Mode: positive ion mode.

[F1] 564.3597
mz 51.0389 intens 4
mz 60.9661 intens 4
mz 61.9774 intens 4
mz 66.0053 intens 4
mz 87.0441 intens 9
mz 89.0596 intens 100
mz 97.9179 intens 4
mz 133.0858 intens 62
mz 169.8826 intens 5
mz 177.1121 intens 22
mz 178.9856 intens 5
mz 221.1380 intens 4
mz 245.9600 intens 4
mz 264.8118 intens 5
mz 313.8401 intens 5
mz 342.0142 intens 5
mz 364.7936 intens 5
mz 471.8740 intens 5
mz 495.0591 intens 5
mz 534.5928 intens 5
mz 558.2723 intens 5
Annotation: Likely dodecaethylene glycol, OCCOCCOCCOCCOCCOCCOCCOCCOCCOCCOCCOCCO (C24H50O13, [M+NH4]+). A better scan would help confirm this. Eluted at 179 s.
Chance of each structure for C24H50O13 [M+NH4]+: 0.76 dodecaethylene glycol, OCCOCCOCCOCCOCCOCCOCCOCCOCCOCCOCCOCCO | 0.05 COC(COCCOCCOCCOCCOCCOCCOCCOCCOCCOCCO)OC | 0.05 OCCOCCOCCOCCOCCOCCCCOCCOCCOCCOCCOCCOO | 0.14 none of these

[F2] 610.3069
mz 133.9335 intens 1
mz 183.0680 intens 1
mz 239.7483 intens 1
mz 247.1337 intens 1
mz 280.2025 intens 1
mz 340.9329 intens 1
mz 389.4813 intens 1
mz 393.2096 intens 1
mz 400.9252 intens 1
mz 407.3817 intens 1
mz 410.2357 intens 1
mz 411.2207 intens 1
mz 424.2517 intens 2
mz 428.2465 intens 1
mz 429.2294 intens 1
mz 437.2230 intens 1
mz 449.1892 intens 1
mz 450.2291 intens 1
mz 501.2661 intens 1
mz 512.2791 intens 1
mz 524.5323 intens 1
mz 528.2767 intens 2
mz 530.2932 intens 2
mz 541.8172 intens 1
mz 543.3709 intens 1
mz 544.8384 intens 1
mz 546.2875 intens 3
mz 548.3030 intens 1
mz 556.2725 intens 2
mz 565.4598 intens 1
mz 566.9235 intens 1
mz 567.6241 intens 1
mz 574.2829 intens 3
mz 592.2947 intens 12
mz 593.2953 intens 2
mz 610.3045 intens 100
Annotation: Precursor loses H2O to 592.2947. Candidate ion formulas, none certain: C31H48NO9S+ (score 0.08, explains 84%). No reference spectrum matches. Eluted at 286 s.

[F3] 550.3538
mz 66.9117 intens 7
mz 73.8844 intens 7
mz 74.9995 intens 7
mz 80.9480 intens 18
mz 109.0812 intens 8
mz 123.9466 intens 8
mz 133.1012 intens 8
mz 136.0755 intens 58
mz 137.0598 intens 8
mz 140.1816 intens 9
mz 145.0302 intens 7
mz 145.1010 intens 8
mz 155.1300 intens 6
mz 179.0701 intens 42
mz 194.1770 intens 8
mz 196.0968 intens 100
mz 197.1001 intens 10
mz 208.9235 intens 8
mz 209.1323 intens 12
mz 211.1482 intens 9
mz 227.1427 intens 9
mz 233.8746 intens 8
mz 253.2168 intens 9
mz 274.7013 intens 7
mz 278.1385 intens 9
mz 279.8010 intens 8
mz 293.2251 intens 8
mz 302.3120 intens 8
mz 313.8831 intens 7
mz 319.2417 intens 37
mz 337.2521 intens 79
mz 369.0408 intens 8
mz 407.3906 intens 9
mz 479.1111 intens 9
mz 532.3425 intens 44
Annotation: Precursor loses H2O to 532.3425. Main product ions: 532.3425 C34H46NO4+, 337.2521 C24H33O+, 196.0968 C10H14NO3+, 136.0755 C8H10NO+. Best ion formula, uncertain: C34H48NO5+. Likely class: Steroids and steroid derivatives. Eluted at 310 s.

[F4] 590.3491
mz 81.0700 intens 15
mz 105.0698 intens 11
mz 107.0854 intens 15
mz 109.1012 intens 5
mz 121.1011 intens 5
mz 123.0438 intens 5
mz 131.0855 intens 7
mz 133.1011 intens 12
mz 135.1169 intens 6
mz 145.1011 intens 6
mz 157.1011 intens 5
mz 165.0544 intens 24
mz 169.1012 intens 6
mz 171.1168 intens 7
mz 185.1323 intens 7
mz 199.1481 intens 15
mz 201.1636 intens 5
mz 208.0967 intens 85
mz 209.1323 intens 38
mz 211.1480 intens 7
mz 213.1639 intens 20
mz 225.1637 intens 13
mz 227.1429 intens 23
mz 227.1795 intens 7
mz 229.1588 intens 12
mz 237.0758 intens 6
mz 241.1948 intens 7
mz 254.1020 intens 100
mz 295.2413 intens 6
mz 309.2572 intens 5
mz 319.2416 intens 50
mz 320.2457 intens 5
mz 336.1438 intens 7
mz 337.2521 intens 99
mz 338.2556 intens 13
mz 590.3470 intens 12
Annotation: Low-mass fragments fit 133.1011 C10H13+, 107.0854 C8H11+, 81.0700 C6H9+. Candidate ion formulas, none certain: C36H48NO6+ (score 0.29, explains 96%). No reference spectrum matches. Eluted at 329 s.

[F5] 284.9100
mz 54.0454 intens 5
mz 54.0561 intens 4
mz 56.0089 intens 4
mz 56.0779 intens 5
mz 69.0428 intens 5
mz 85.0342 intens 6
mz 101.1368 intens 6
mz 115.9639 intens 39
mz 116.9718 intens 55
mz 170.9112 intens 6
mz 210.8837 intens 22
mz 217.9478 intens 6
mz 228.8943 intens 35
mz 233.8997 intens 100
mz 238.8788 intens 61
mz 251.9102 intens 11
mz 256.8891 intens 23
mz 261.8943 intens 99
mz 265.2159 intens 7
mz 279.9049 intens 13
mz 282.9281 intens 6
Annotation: Likely inorganic or metal-containing ion. Eluted at 588 s.

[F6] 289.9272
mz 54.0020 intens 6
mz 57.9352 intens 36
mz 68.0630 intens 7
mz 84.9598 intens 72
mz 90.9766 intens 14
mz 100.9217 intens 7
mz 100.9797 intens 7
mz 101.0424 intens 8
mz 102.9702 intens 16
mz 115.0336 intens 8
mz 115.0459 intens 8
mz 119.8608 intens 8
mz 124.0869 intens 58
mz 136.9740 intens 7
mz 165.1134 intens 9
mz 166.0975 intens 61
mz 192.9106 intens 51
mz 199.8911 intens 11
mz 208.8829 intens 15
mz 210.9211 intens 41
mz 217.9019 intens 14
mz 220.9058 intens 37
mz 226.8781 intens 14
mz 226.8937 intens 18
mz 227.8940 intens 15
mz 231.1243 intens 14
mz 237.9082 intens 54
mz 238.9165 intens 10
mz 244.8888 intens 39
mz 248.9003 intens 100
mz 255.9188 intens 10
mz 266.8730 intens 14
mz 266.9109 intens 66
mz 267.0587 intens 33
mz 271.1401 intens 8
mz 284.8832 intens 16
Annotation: Likely inorganic or metal-containing ion. Eluted at 720 s.

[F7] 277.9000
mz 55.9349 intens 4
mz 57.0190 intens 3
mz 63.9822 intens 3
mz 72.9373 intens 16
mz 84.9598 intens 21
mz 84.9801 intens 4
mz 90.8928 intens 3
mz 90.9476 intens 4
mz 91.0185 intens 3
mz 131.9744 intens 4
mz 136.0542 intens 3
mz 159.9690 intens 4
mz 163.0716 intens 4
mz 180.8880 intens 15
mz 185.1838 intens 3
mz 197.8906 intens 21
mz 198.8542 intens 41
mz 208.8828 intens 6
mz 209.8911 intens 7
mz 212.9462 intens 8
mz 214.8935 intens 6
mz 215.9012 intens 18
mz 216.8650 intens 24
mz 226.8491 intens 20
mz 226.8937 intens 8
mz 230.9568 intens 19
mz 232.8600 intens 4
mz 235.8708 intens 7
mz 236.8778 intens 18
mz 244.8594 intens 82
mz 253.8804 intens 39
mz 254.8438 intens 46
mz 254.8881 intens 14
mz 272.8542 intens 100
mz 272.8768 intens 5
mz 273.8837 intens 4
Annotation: Likely inorganic or metal-containing ion. Eluted at 724 s.

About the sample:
MS platform: Q Exactive
Run type: standard
Method: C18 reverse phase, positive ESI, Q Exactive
Material: cholic acid conjugated with Tyr
Project: ONR Primary Bile acids
Keywords: GNPS, Metabolomics, Bile acids
